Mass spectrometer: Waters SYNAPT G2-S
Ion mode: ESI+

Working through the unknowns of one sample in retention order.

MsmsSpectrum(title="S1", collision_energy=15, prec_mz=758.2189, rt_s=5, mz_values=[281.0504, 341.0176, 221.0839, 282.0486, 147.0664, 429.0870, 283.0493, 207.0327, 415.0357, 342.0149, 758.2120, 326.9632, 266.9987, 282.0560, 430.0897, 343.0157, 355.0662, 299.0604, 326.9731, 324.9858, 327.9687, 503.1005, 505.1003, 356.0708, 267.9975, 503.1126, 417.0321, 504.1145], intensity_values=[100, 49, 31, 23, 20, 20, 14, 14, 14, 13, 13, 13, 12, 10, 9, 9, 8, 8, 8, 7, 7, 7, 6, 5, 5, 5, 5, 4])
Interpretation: Likely siloxane background ion. Confidence 0.95.

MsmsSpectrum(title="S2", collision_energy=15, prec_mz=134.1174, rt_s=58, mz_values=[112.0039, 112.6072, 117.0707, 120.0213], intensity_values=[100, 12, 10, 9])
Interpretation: Tentative composition C6H16NO2+. Some main peaks are unassigned, so the spectrum may be mixed. The spectrum may be mixed.

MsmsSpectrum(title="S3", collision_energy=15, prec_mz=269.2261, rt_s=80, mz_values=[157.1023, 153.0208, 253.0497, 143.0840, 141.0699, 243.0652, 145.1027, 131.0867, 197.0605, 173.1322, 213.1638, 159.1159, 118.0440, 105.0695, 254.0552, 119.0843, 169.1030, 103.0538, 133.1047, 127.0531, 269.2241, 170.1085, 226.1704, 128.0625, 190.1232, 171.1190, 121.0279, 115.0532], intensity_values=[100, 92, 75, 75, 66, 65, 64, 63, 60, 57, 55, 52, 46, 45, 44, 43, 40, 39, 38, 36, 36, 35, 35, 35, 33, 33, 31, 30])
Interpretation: Composition C20H29+; not identified further. This scan alone may not settle the call. Some main peaks are unassigned, so the spectrum may be mixed.

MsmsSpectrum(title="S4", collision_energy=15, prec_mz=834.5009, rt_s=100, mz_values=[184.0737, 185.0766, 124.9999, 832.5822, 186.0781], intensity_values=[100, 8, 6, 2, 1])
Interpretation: Tentative composition C47H74NNaO8P+. This spectrum alone may not be enough to confirm it. Confidence 0.61. The spectrum may be mixed.

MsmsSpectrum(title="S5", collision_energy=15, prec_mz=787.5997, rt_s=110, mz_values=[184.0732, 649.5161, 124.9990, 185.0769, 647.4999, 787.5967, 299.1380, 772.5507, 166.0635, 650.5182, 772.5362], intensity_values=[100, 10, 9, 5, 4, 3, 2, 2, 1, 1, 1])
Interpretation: Composition C44H85NO8P+; not identified further. Class: Glycerophospholipids. What was isolated is the M+1 isotope of that ion. Confidence 0.98.

MsmsSpectrum(title="S6", collision_energy=15, prec_mz=514.2821, rt_s=126, mz_values=[126.0221, 335.2364, 480.2755, 337.2517, 462.2650, 478.2607, 353.2468, 317.2260, 355.2628, 460.2505, 336.2396, 199.1482, 157.1016, 159.1169, 235.1479, 319.2419, 209.1323, 227.1430, 145.1012, 197.1324, 307.2417, 481.2796, 183.1171, 185.1331, 211.1477, 223.1482, 143.0854, 169.1012], intensity_values=[100, 94, 82, 53, 44, 41, 41, 39, 38, 36, 35, 29, 29, 29, 27, 27, 27, 26, 23, 22, 21, 20, 20, 17, 17, 17, 17, 17], annotation=["C2H8NO3S+", "C24H31O+", "", "C24H33O+", "", "C26H40NO5S+", "C24H33O2+", "C24H29+", "C24H35O2+", "C26H38NO4S+", "", "C15H19+", "C12H13+", "C12H15+", "C18H19+", "C24H31+", "C16H17+", "C16H19O+", "C11H13+", "C15H17+", "C23H31+", "", "C14H15+", "C14H17+", "C16H19+", "C17H19+", "C11H11+", "C13H13+"])
Interpretation: Tentative composition C26H44NO7S+. Class: Steroids and steroid derivatives. Confidence 0.88.

MsmsSpectrum(title="S7", collision_energy=15, prec_mz=209.1323, rt_s=165, mz_values=[179.0850, 178.0776, 165.0701, 194.1085, 209.1324, 193.1007, 180.0895, 152.0614, 166.0750, 153.0687, 181.1005, 167.0856, 169.1017, 141.0702, 155.0848, 191.0849, 192.0924, 195.1132, 128.0623, 176.0618, 168.0919, 151.0551, 154.0790, 177.0664, 177.0711, 142.0795, 207.1160, 129.0683], intensity_values=[100, 59, 34, 25, 22, 17, 16, 12, 11, 10, 10, 9, 6, 6, 6, 5, 5, 4, 4, 3, 3, 2, 2, 2, 2, 2, 2, 2], annotation=["C14H11+", "", "C13H9+", "C15H14+•", "precursor", "C15H13+", "", "C12H8+•", "", "", "C14H13+", "C13H11+", "C13H13+", "C11H9+", "C12H11+", "", "", "", "", "", "", "", "", "", "", "", "", ""])
Interpretation: Tentative composition C16H17+. Another ion of the same compound would help confirm this. Confidence 0.66.

MsmsSpectrum(title="S8", collision_energy=15, prec_mz=513.2973, rt_s=230, mz_values=[126.0222, 513.2980, 335.2366, 337.2524, 370.2725, 355.2633, 353.2453, 462.2633, 478.2589, 319.2413, 495.2867, 159.1167, 480.2811, 199.1483, 317.2257, 388.2835, 105.0700, 460.2533, 496.2746, 336.2410, 133.1009, 145.1008, 147.1161, 157.1009, 307.2410, 183.1157, 213.1635, 171.1167], intensity_values=[100, 55, 47, 41, 40, 28, 27, 27, 22, 21, 21, 21, 20, 20, 20, 18, 18, 17, 17, 16, 15, 15, 15, 15, 15, 14, 14, 14], annotation=["C2H8NO3S+", "precursor", "", "", "C24H36NO2+", "C24H35O2+", "", "", "", "", "C26H43N2O5S+", "C12H15+", "", "C15H19+", "", "C24H38NO3+", "C8H9+", "C26H38NO4S+", "C26H42NO6S+", "", "C10H13+", "C11H13+", "C11H15+", "C12H13+", "", "", "C16H21+", "C13H15+"])
Interpretation: Tentative composition C26H45N2O6S+. Confidence 0.54.
Structure candidates for C26H44N2O6S [M+H]+, most likely first: CC(CCC(=O)NCCS(=O)(=O)O)C1CCC2C3C(=NO)CC4CC(O)CCC4(C)C3CCC12C (in silico), p=0.12; not listed, p=0.88

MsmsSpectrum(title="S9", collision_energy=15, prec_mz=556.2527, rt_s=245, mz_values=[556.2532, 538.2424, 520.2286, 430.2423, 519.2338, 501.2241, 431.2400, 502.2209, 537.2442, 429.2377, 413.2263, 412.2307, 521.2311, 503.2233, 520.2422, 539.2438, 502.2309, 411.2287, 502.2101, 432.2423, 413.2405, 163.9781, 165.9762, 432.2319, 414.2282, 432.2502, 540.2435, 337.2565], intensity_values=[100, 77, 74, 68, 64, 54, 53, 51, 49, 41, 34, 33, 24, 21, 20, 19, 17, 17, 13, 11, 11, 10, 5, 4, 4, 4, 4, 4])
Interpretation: Losses from the precursor: H2O to 538.2424, 3 H2O to 502.2209. No confident formula. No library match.

MsmsSpectrum(title="S10", collision_energy=15, prec_mz=227.1427, rt_s=259, mz_values=[141.0702, 155.0850, 157.1011, 128.0623, 179.0869, 153.0701, 167.0854, 165.0686, 142.0783, 143.0848, 152.0628, 142.0733, 115.0543, 156.0909, 179.0819, 169.0996, 168.0939, 227.1417, 209.1331, 181.1006, 154.0758, 129.0680, 183.1188, 169.1039, 178.0791, 171.1149, 153.0666, 170.1084], intensity_values=[100, 84, 67, 60, 49, 47, 47, 46, 46, 44, 43, 37, 34, 32, 31, 29, 29, 28, 27, 26, 25, 23, 23, 22, 22, 20, 20, 20], annotation=["C11H9+", "C12H11+", "C12H13+", "C10H8+•", "", "C12H9+", "C13H11+", "", "C11H10+•", "C11H11+", "C12H8+•", "", "C9H7+", "", "", "", "C13H12+•", "precursor", "C16H17+", "C14H13+", "", "", "", "", "", "", "", "C13H14+•"])
Interpretation: Tentative composition C16H19O+. Confidence 0.75.

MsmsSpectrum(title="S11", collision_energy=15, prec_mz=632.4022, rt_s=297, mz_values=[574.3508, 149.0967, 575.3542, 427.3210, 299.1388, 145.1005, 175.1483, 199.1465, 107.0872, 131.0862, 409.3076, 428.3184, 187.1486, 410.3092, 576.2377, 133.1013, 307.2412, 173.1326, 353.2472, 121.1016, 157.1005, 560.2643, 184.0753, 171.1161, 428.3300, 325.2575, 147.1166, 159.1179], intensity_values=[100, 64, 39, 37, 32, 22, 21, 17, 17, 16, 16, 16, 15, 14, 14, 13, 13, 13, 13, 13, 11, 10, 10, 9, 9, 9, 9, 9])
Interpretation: Low-mass fragments fit 173.1326 C13H17+, 171.1161 C13H15+, 157.1005 C12H13+, 149.0967 C10H13O+, 147.1166 C11H15+, 145.1005 C11H13+, 133.1013 C10H13+, 131.0862 C10H11+, 121.1016 C9H13+. No confident formula. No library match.

MsmsSpectrum(title="S12", collision_energy=15, prec_mz=554.2526, rt_s=305, mz_values=[554.2515, 429.2382, 518.2308, 536.2418, 500.2204, 411.2281, 519.2332, 537.2429, 501.2244, 430.2416, 412.2306, 538.2407, 163.9778, 502.2198, 431.2398, 520.2250, 413.2261, 520.2424, 521.2327, 393.2191, 503.2207, 148.0040, 165.9753, 484.2447, 413.2364, 104.1072, 337.2531, 184.0725], intensity_values=[100, 82, 81, 74, 66, 48, 25, 19, 19, 18, 12, 12, 11, 10, 7, 6, 4, 4, 3, 3, 2, 2, 2, 2, 2, 2, 1, 1], annotation=["precursor", "C24H38KO4+", "C26H41KNO5S+", "C26H43KNO6S+", "", "C24H36KO3+", "", "", "", "", "", "", "C2H7KNO3S+", "", "", "", "C24H38KOS+", "", "", "", "", "", "", "", "", "", "", ""])
Interpretation: Tentatively Taurocholic acid, CC(CCC(=O)NCCS(=O)(=O)O)C1CCC2C3C(O)CC4CC(O)CCC4(C)C3CC(O)C12C or a related isomer (C26H45NO7S, [M+K]+). Another ion of the same compound would help confirm this. Confidence 0.65.

MsmsSpectrum(title="S13", collision_energy=15, prec_mz=319.2412, rt_s=311, mz_values=[319.2414, 209.1324, 179.0851, 194.1086, 165.0693, 193.1008, 210.1361, 181.1003, 180.0907, 167.0854, 195.1158, 207.1159, 178.0776, 235.1472, 223.1482, 277.1946, 249.1625, 192.0932, 169.1015, 166.0760, 208.1234, 263.1819, 155.0856, 263.1760, 219.1160, 221.1324, 143.0847, 247.1478], intensity_values=[100, 92, 48, 23, 20, 19, 16, 14, 14, 11, 10, 10, 10, 9, 9, 9, 8, 8, 7, 7, 7, 7, 7, 7, 7, 7, 5, 5], annotation=["precursor", "C16H17+", "C14H11+", "C15H14+•", "C13H9+", "C15H13+", "", "C14H13+", "", "C13H11+", "C15H15+", "C16H15+", "C14H10+•", "C18H19+", "C17H19+", "C21H25+", "C19H21+", "", "C13H13+", "", "", "", "C12H11+", "", "C17H15+", "C17H17+", "C11H11+", "C19H19+"])
Interpretation: Tentative composition C24H31+. Another ion of the same compound would help confirm this. Confidence 0.77.

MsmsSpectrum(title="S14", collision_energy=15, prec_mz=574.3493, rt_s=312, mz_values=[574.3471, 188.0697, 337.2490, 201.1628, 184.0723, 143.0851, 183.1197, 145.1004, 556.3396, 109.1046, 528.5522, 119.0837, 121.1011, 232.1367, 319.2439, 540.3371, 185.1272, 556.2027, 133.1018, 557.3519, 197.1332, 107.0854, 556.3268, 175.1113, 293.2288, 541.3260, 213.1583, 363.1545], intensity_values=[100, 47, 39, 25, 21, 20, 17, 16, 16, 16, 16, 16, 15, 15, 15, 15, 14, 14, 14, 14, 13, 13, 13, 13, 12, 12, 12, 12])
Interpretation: Losses from the precursor: H2O to 556.3396. Low-mass fragments fit 145.1004 C11H13+, 143.0851 C11H11+, 133.1018 C10H13+, 121.1011 C9H13+, 107.0854 C8H11+. No confident formula. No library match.

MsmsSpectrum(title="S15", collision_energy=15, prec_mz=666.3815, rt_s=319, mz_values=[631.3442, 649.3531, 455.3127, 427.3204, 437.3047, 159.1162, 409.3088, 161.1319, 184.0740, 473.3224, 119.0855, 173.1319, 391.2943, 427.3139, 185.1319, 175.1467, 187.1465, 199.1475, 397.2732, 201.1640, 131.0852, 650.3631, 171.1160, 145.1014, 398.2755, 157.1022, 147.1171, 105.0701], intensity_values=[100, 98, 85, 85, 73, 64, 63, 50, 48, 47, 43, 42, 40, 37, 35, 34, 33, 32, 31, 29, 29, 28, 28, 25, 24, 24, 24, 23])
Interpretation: Low-mass fragments fit 173.1319 C13H17+, 171.1160 C13H15+, 161.1319 C12H17+, 159.1162 C12H15+, 147.1171 C11H15+, 145.1014 C11H13+, 131.0852 C10H11+, 119.0855 C9H11+, 105.0701 C8H9+. No confident formula. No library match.

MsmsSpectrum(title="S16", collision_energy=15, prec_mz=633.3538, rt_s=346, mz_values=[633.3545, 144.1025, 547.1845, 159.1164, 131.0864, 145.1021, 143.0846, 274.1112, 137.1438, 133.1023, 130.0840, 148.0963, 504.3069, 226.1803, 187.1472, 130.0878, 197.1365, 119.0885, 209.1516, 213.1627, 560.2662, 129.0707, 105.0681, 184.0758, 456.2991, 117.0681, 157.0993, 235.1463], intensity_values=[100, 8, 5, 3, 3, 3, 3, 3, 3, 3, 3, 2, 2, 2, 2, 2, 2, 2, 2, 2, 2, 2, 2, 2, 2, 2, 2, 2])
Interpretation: Low-mass fragments fit 159.1164 C12H15+, 148.0963 C6H14NO3+, 145.1021 C11H13+, 144.1025 C7H14NO2+, 143.0846 C11H11+, 131.0864 C10H11+, 129.0707 C10H9+. No confident formula. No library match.

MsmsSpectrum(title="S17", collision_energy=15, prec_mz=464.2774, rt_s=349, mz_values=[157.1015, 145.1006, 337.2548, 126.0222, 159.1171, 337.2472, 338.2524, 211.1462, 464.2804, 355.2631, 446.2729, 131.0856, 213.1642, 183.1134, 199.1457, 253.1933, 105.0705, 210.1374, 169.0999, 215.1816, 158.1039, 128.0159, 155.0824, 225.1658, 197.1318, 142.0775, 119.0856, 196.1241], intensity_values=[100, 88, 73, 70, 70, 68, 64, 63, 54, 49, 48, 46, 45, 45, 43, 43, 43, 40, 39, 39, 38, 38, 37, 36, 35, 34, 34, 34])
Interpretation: Low-mass fragments fit 159.1171 C12H15+, 157.1015 C12H13+, 145.1006 C11H13+, 131.0856 C10H11+, 119.0856 C9H11+, 105.0705 C8H9+. No confident formula. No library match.

MsmsSpectrum(title="S18", collision_energy=15, prec_mz=478.2604, rt_s=352, mz_values=[126.0221, 335.2380, 209.1325, 337.2523, 159.1178, 462.2671, 157.1011, 145.1009, 183.1172, 317.2247, 319.2407, 143.0856, 460.2491, 211.1481, 199.1485, 227.1434, 169.1005, 185.1318, 208.0647, 197.1331, 171.1157, 119.0856, 131.0853, 335.2305, 213.1627, 353.2454, 147.1175, 336.2423], intensity_values=[100, 69, 45, 43, 39, 36, 36, 35, 32, 32, 31, 30, 30, 28, 28, 28, 27, 25, 24, 24, 24, 23, 22, 22, 20, 20, 19, 18], annotation=["C2H8NO3S+", "C24H31O+", "C16H17+", "C24H33O+", "C12H15+", "", "C12H13+", "C11H13+", "C14H15+", "C24H29+", "C24H31+", "C11H11+", "C26H38NO4S+", "C16H19+", "C15H19+", "C16H19O+", "C13H13+", "C14H17+", "C7H14NO4S+", "C15H17+", "", "C9H11+", "C10H11+", "", "C16H21+", "", "C11H15+", ""])
Interpretation: Likely CC(CCC(=O)NCCS(=O)(=O)O)C1CCC2C3C(O)CC4CC(=O)CCC4(C)C3CC(O)C12C or a close isomer (C26H43NO7S, [M+H-2H2O]+). Class: Steroids and steroid derivatives. Confidence 0.71.

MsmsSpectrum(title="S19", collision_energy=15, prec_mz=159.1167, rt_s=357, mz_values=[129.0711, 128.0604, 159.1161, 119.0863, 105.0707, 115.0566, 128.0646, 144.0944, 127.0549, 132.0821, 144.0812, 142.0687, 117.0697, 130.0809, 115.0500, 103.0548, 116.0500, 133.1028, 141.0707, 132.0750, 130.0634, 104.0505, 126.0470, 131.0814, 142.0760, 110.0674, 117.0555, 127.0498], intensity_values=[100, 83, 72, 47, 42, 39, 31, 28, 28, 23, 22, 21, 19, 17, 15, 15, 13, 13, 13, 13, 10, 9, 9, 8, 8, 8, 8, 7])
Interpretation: Composition C12H15+; not identified further. This scan alone may not settle the call. Some main peaks are unassigned, so the spectrum may be mixed.
